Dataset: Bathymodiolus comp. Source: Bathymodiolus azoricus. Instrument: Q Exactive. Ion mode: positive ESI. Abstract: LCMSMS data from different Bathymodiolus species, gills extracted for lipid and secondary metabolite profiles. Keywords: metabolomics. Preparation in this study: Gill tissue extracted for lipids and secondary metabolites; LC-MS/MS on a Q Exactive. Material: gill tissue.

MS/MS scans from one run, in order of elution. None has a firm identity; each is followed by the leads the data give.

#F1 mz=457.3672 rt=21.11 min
60-100% at m/z 439.3568 [C30H47O2+ (H2O lost)]	222.9353.
25-60% at m/z 251.1643 [C15H23O3+]	129.0523	109.1015 [C8H13+]	95.0860 [C7H11+]	69.0706 [C5H9+]	59.0499 [C3H7O+].
5-25% at m/z 440.3600	421.3462 [C30H45O+ (2 H2O lost)]	415.3554	336.8028	329.2480 [C22H33O2+ (C8H16O lost)]	303.1310	227.0815	221.9503	191.1797 [C14H23+]	135.1165 [C10H15+]	133.1013 [C10H13+]	123.1170 [C9H15+]	121.1016 [C9H13+]	111.1167 [C8H15+]	107.0858 [C8H11+]	89.0602	83.0860 [C6H11+]	81.0704 [C6H9+]	67.0548 [C5H7+]	57.0707 [C4H9+].
Ion C30H49O3+, likely [M+H]+ of C30H48O3; structure open.

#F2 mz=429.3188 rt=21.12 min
60-100% at m/z 429.3188 [C22H46NaO6+ (precursor)].
5-25% at m/z 359.0283	98.9847	91.0581.
0-5% at m/z 411.3250	393.3135	383.1950	360.0294	313.0997	289.2151	228.9783	210.9685	208.9532	173.1326 [C13H17+]	172.9528	167.0559 [C5H11O6+]	139.1116 [C9H15O+]	135.1168 [C10H15+]	123.1170 [C9H15+]	121.1016 [C9H13+]	119.0862 [C9H11+]	109.1017 [C8H13+]	95.0860 [C7H11+]	81.0704 [C6H9+]	73.0473	71.0862 [C5H11+]	69.0705 [C5H9+]	57.0705 [C4H9+].
Tentative composition C22H46NaO6+. Another ion of the same compound would help confirm this.

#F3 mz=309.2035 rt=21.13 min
60-100% at m/z 309.2033 [C16H30NaO4+ (precursor)]	59.0499 [C3H7O+].
5-25% at m/z 294.8367	221.1507	181.0860	117.0913 [C6H13O2+ (C10H17NaO2 lost)].
0-5% at m/z 111.1170 [C8H15+ (C8H15NaO4 lost)]	111.0421 [C4H8NaO2+ (C12H22O2 lost)]	107.0494 [C7H7O+]	81.0704 [C6H9+]	57.0705 [C4H9+]	57.0343 [C3H5O+].
Tentatively 2,2,4-Trimethyl-1,3-pentadienol diisobutyrate, CC(C)C(=O)OCC(C)(C)C(OC(=O)C(C)C)C(C)C (C16H30O4, [M+Na]+).
Possible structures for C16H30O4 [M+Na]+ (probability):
  2,2,4-Trimethyl-1,3-pentadienol diisobutyrate, CC(C)C(=O)OCC(C)(C)C(OC(=O)C(C)C)C(C)C 52%
  none of these 48%

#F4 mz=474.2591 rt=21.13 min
60-100% at m/z 431.2170 [C19H37NaO7P+ (C2H5N lost)].
25-60% at m/z 311.2578 [C19H35O3+ (C2H7NNaO4P lost)].
5-25% at m/z 432.2208	413.2063 [C19H35NaO6P+ (C2H7NO lost)]	195.0029 [C3H9NaO6P+]	164.0082 [C2H8NNaO4P+]	120.9664.
0-5% at m/z 145.9977 [C2H6NNaO3P+].
A weak lead: LPE 16:1, C21H42NO7P, [M+Na]+.

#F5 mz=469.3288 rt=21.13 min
60-100% at m/z 179.1043 [C9H16NaO2+].
25-60% at m/z 469.3293 [C28H46NaO4+ (precursor)]	451.3183 [C28H44NaO3+ (H2O lost)]	352.2731.
5-25% at m/z 452.3232	395.2928 [C25H40NaO2+ (C3H6O2 lost)]	382.2836	381.2730	351.2654	324.2421	309.2198 [C20H30NaO+ (C8H16O3 lost)]	180.1073	133.0858	123.0418 [C5H8NaO2+]	89.0603	59.0499 [C3H7O+].
0-5% at m/z 101.0601 [C5H9O2+].
Tentative composition C28H46NaO4+.

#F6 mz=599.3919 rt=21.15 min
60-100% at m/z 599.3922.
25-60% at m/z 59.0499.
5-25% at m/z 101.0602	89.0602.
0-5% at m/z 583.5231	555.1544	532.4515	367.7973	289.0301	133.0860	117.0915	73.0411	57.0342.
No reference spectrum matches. No formula scored well. Fragments with one fitting formula: 133.0860 C6H13O3+, 117.0915 C6H13O2+, 101.0602 C5H9O2+, 89.0602 C4H9O2+, 57.0342 C3H5O+.

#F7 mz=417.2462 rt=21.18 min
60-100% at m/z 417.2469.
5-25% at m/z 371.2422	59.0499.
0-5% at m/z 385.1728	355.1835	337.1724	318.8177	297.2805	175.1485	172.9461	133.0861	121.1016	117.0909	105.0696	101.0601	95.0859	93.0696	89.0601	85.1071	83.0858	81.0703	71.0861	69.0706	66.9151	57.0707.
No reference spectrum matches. No formula scored well. Mass differences fit CH2O2 to 371.2422. Fragments with one fitting formula: 133.0861 C6H13O3+, 121.1016 C9H13+, 105.0696 C8H9+, 101.0601 C5H9O2+, 95.0859 C7H11+, 93.0696 C7H9+, 89.0601 C4H9O2+, 83.0858 C6H11+, 81.0703 C6H9+, 71.0861 C5H11+, 69.0706 C5H9+.

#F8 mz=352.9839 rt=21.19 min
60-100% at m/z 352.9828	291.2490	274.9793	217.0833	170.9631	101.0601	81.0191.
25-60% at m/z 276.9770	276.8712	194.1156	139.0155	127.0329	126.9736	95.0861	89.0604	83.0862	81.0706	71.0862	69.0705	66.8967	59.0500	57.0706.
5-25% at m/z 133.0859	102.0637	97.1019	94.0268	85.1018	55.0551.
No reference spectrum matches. No formula scored well. Fragments with one fitting formula: 101.0601 C5H9O2+, 97.1019 C7H13+, 95.0861 C7H11+, 89.0604 C4H9O2+, 85.1018 C6H13+, 83.0862 C6H11+, 81.0706 C6H9+, 71.0862 C5H11+, 69.0705 C5H9+, 57.0706 C4H9+.

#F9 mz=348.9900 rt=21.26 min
60-100% at m/z 348.9897 [C9H18Cl3NaO4P+ (precursor)]	272.9824.
25-60% at m/z 139.0152.
5-25% at m/z 272.8737	215.0240	196.9740	95.0860 [C7H11+]	89.0603	81.0705 [C6H9+]	69.0704 [C5H9+]	57.0706 [C4H9+].
0-5% at m/z 226.9772	212.8719	109.1012 [C8H13+].
[M+Na]+ of C9H18Cl3O4P; probably Tris(1-chloro-2-propyl)phosphate, CC(CCl)OP(=O)(OC(C)CCl)OC(C)CCl or a near isomer. Class: Organic phosphoric acids and derivatives.
Possible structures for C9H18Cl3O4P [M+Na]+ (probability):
  Tris(1-chloro-2-propyl)phosphate, CC(CCl)OP(=O)(OC(C)CCl)OC(C)CCl 25%
  bis(1-chloropropan-2-yl) 2-chloropropyl phosphate, CC(Cl)COP(=O)(OC(C)CCl)OC(C)CCl 6%
  Tris(2-chloropropyl) phosphate, CC(Cl)COP(=O)(OCC(C)Cl)OCC(C)Cl 6%
  Tris(3-chloropropyl) phosphate, O=P(OCCCCl)(OCCCCl)OCCCCl 5%
  none of these 58%

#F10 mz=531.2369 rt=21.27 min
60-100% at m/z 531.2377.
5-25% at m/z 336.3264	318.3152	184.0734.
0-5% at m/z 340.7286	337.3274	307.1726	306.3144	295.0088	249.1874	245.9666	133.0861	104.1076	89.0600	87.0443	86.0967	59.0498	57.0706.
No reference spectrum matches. No formula scored well. Fragments with one fitting formula: 133.0861 C6H13O3+, 104.1076 C5H14NO+, 89.0600 C4H9O2+, 87.0443 C4H7O2+, 86.0967 C5H12N+, 59.0498 C3H7O+, 57.0706 C4H9+.

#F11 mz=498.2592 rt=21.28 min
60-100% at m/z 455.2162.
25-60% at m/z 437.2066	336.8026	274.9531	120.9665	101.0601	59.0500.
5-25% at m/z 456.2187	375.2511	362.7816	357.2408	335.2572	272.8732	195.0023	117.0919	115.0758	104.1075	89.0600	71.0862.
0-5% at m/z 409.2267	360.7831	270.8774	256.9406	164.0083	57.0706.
Ion formula C23H42NNaO7P+; adduct and structure open.

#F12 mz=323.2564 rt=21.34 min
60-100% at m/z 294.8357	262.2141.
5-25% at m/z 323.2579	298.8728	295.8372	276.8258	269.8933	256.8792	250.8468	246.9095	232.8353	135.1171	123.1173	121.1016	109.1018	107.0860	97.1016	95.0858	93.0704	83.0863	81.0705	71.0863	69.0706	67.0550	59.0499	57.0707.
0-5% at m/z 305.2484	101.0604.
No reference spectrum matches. No formula scored well. Fragments with one fitting formula: 135.1171 C10H15+, 123.1173 C9H15+, 121.1016 C9H13+, 109.1018 C8H13+, 107.0860 C8H11+, 97.1016 C7H13+, 95.0858 C7H11+, 93.0704 C7H9+, 83.0863 C6H11+, 81.0705 C6H9+, 71.0863 C5H11+, 69.0706 C5H9+, 67.0550 C5H7+.

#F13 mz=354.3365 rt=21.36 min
60-100% at m/z 336.3254	285.0096	91.0579	60.0452 [C2H6NO+].
25-60% at m/z 95.0859 [C7H11+]	81.0705 [C6H9+]	69.0705 [C5H9+]	59.0500 [C3H7O+].
5-25% at m/z 311.9037	298.8730	276.9771	269.8939	268.9785	263.0897	207.9525	172.9594	135.1168 [C10H15+]	111.1171 [C8H15+]	109.1014 [C8H13+]	107.0862 [C8H11+]	87.0445 [C4H7O2+]	85.1017 [C6H13+]	83.0862 [C6H11+]	73.0475	71.0862 [C5H11+]	67.0549 [C5H7+]	57.0707 [C4H9+]	55.0550 [C4H7+].
Ion formula C22H44NO2+; adduct and structure open.

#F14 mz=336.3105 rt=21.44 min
60-100% at m/z 89.0602.
25-60% at m/z 151.0963 [C6H15O4+ (C12H27N lost)]	133.0857	71.0862 [C5H11+]	57.0707 [C4H9+].
5-25% at m/z 326.8334	298.8720	276.1912	275.1967	274.1925	239.2198	238.2152	135.1169 [C10H15+]	109.1013 [C8H13+]	107.0859 [C8H11+]	95.0859 [C7H11+]	87.0446 [C4H7O2+]	85.1018 [C6H13+]	81.0705 [C6H9+]	69.0705 [C5H9+]	59.0499 [C3H7O+].
0-5% at m/z 121.1013 [C9H13+]	107.0705 [C4H11O3+]	104.1073	97.1015 [C7H13+]	97.0649 [C6H9O+]	83.0859 [C6H11+]	67.0549 [C5H7+].
[M+NH4]+ of C18H38O4; probably Triethylene Glycol Monododecyl Ether, CCCCCCCCCCCCOCCOCCOCCO or a near isomer. Class: Organooxygen compounds.
Possible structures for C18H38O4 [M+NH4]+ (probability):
  Triethylene Glycol Monododecyl Ether, CCCCCCCCCCCCOCCOCCOCCO 72%
  2-[2-[2-(10-methylundecoxy)ethoxy]ethoxy]ethanol, CC(C)CCCCCCCCCOCCOCCOCCO 3%
  none of these 25%

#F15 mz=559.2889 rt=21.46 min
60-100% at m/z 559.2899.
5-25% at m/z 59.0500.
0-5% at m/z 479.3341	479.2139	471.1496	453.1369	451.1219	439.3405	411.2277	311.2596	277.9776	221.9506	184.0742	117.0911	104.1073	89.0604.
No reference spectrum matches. No formula scored well. Mass differences fit SO3 to 479.3341. Fragments with one fitting formula: 117.0911 C6H13O2+, 104.1073 C5H14NO+, 89.0604 C4H9O2+.
